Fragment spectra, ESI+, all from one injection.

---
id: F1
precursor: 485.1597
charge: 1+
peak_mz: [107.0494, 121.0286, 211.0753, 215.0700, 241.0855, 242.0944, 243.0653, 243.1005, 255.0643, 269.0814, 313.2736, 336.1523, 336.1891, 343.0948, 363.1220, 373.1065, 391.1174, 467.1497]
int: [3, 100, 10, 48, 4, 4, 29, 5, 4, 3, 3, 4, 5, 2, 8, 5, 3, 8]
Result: Tentative composition C29H25O7+. tR 410 s.
Possible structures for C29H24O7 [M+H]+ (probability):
O=C(c1ccc(OCC(O)COc2ccc(C(=O)c3ccccc3)c(O)c2)cc1)c1ccccc1O 0.14
not listed 0.86

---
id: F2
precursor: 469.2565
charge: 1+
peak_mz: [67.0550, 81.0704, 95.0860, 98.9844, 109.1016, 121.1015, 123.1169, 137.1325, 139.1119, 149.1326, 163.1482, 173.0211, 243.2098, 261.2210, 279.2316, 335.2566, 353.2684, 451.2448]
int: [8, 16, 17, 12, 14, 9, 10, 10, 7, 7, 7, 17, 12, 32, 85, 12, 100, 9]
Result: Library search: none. Ranked ion formulas (unconfirmed): C26H38NaO6+ 0.45. Small ions: 109.1016 C8H13+, 95.0860 C7H11+, 81.0704 C6H9+. tR 382 s.

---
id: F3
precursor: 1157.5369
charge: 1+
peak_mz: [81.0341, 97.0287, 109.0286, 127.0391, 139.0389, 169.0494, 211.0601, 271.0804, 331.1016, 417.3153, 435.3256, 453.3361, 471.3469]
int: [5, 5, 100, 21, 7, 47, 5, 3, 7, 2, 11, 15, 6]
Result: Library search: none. Formula: undetermined. Small ions: 127.0391 C6H7O3+, 109.0286 C6H5O2+. tR 407 s.

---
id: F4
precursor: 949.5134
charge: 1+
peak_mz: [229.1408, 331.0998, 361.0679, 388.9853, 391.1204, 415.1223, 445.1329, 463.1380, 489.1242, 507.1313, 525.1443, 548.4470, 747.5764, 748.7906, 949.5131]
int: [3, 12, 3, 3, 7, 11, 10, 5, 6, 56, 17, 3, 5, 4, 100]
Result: [M+Na]+ of C48H78O17; a weak lead is CC1OC(OC2C(OC3C(OC4CCC5(C)C(CCC6(C)C5CC=C5C7CC(C)(C)CC(O)C7(C)CCC56C)C4(C)C)OC(C(=O)O)C(O)C3O)OC(CO)C(O)C2O)C(O)C(O)C1O or something close to it. Class: Organooxygen compounds. tR 415 s.
Possible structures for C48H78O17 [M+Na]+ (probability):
CC1OC(OC2C(OC3C(OC4CCC5(C)C(CCC6(C)C5CC=C5C7CC(C)(C)CC(O)C7(C)CCC56C)C4(C)C)OC(C(=O)O)C(O)C3O)OC(CO)C(O)C2O)C(O)C(O)C1O 0.55
not listed 0.45

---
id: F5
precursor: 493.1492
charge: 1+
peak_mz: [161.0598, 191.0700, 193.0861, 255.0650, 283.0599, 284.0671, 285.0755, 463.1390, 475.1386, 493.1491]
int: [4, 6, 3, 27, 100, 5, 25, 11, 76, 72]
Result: Tentatively COc1ccc(-c2coc3c4c(ccc3c2=O)OC(c2cc(OC)c(O)c(OC)c2)C(CO)O4)cc1 (C27H24O9, [M+H]+). tR 427 s.
Possible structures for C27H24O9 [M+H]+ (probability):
COc1ccc(-c2coc3c4c(ccc3c2=O)OC(c2cc(OC)c(O)c(OC)c2)C(CO)O4)cc1 0.68
not listed 0.32

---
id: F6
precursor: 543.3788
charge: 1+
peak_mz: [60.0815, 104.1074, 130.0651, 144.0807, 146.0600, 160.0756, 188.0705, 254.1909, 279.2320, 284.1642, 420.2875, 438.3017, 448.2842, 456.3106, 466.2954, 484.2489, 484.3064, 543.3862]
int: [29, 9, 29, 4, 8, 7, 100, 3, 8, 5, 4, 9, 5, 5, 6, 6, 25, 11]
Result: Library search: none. Ranked ion formulas (unconfirmed): C32H51N2O5+ 0.39. Mass differences fit C3H9N to 484.3064. Small ions: 130.0651 C9H8N+, 104.1074 C5H14NO+, 60.0815 C3H10N+. Commonly read as 130.0651 (indole methylene), though other structures fit. tR 430 s.

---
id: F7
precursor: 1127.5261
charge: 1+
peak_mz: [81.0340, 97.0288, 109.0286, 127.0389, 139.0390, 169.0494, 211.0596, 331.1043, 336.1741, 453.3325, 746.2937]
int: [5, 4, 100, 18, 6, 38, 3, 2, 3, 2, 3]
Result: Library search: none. Formula: undetermined. Small ions: 109.0286 C6H5O2+, 81.0340 C5H5O+. tR 407 s.

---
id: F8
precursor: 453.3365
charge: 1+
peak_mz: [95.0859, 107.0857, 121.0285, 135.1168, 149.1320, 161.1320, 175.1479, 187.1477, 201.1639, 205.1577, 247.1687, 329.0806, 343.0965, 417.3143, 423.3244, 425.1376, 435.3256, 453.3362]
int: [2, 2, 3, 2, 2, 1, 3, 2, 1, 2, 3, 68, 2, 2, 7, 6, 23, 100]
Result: Composition C30H45O3+; not identified further. tR 411 s.

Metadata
Organism: Stylosanthes biflora
Acquired on: Orbitrap Fusion
Setting: botanical garden, adult live plants
Data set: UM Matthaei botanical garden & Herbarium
